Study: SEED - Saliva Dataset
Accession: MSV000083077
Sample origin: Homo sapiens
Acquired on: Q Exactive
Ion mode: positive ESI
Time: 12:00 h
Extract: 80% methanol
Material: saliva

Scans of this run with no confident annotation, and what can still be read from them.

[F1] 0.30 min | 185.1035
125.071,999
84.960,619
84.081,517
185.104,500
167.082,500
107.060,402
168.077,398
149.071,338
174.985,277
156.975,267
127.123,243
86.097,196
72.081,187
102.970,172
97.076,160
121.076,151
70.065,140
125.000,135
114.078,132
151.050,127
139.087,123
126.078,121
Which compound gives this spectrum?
Likely formula C7H12N4O2 ([M+H]+, ion C7H13N4O2+).

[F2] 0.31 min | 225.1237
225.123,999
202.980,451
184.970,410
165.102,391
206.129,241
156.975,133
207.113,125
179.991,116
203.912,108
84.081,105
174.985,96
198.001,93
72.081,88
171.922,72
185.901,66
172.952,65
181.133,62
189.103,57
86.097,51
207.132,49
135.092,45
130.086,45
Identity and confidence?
Best ion formula, uncertain: C11H17N2O3+. A better scan would help confirm this.

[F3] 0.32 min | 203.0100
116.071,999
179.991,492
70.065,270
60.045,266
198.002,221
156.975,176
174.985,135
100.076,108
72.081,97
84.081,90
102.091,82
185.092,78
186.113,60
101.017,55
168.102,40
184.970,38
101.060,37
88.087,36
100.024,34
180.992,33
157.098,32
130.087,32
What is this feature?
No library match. No confident formula.
